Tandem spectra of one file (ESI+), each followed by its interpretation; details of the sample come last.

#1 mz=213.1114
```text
    213.1108  54 C11H17O4+ precursor
    197.1186  5
    196.1057  6
    195.1013  24 C11H15O3+ (H2O lost)
    181.0646  3
    168.1494  3
    168.0711  8
    167.0690  100 C9H11O3+ (C2H6O lost)
    166.0581  3
    165.0809  2
    164.0795  8
    163.0735  59
    157.0848  2
    155.0722  3
    152.0396  3
    136.0786  4
    135.0825  8
    124.0441  3
    109.0638  3
    108.0500  4
    107.0493  11 C7H7O+
    83.0871  4
```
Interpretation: Tentatively 4-(3-hydroxypropyl)-2,6-dimethoxyphenol, COc1cc(CCCO)cc(OC)c1O (C11H16O4, [M+H]+). Class: Phenols. RT = 2.0 min.
Chance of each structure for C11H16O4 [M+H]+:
  4-(3-hydroxypropyl)-2,6-dimethoxyphenol, COc1cc(CCCO)cc(OC)c1O 56%
  not listed 44%

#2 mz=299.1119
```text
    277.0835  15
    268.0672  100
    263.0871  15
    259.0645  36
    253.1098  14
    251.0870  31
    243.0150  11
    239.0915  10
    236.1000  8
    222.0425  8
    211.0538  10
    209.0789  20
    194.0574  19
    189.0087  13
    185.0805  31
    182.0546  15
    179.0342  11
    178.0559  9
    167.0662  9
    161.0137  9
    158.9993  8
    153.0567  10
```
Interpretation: Ion formula C14H19O7+; adduct and structure open. Another ion of the same compound would help confirm this. Some main peaks are unassigned, so the spectrum may be mixed. RT = 2.0 min

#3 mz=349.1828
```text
    349.1826  100 C14H30NaO8+ precursor
    211.0767  3
    186.0841  16
    185.0803  82 C9H13O4+
    170.0544  4
    155.0652  2
    154.0609  12 C8H10O3+•
    153.0540  28 C8H9O3+
    139.0368  5
    125.0575  10 C5H10NaO2+
```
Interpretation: Tentatively heptaethylene glycol, OCCOCCOCCOCCOCCOCCOCCO (C14H30O8, [M+Na]+). Another ion of the same compound would help confirm this. RT = 2.0 min

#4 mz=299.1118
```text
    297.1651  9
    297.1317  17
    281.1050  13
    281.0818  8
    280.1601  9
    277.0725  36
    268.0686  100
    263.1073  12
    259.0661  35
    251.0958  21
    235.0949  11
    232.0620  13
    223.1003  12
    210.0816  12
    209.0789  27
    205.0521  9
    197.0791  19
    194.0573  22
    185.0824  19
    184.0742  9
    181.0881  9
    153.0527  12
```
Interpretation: Ion formula C14H19O7+; adduct and structure open. Another ion of the same compound would help confirm this. Some main peaks are unassigned, so the spectrum may be mixed. RT = 2.0 min

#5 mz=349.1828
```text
    349.1830  100 C14H30NaO8+ precursor
    187.0820  1
    186.0823  6
    185.0801  35 C9H13O4+
    170.0567  2
    154.0614  4 C8H10O3+•
    153.0535  6 C8H9O3+
    125.0598  2 C7H9O2+
```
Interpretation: [M+Na]+ of C14H30O8; probably heptaethylene glycol, OCCOCCOCCOCCOCCOCCOCCO or a near isomer. Another ion of the same compound would help confirm this. RT = 2.0 min

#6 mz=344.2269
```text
    329.2096  2
    328.2032  15
    327.2016  100
    293.1250  3
    283.1463  2
    268.0723  4
    249.1156  2
    211.1512  2
    211.0746  8
    209.0785  2
    185.0802  100 C9H13O4+
    177.1104  9
    170.0573  5
    154.0635  9
    153.0539  20 C8H9O3+
    139.0367  5
    138.0272  2
    133.0849  33 C6H13O3+
    127.0411  4
    125.0590  10 C7H9O2+
    121.0254  3
    89.0594  19 C4H9O2+
```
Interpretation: Tentative composition C14H34NO8+. A better scan would help confirm this. RT = 2.0 min

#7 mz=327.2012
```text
    327.1999  94 C14H31O8+ precursor
    325.1621  6
    311.1263  5
    309.1909  5 C14H29O7+ (H2O lost)
    283.1769  5
    280.1683  3
    265.1758  3
    239.1513  9
    237.0885  5
    181.0460  3
    179.0709  4
    178.1125  3
    177.1106  34 C8H17O4+
    173.0645  3
    173.0049  3
    157.1018  3
    134.0874  7
    133.0847  90 C6H13O3+
    107.0526  4
    90.0623  5
    89.0587  100 C4H9O2+
    87.0373  3
```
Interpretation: Tentatively heptaethylene glycol, OCCOCCOCCOCCOCCOCCOCCO (C14H30O8, [M+H]+). A better scan would help confirm this. RT = 2.0 min.
Chance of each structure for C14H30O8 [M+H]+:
  heptaethylene glycol, OCCOCCOCCOCCOCCOCCOCCO 57%
  not listed 43%

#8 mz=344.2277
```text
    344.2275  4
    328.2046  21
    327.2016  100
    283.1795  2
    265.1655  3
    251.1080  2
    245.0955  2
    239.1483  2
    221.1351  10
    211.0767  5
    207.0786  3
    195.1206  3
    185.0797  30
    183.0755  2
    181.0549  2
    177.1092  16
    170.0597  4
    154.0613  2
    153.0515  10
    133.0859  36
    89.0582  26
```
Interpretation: Tentative composition C14H34NO8+. A better scan would help confirm this. RT = 2.1 min
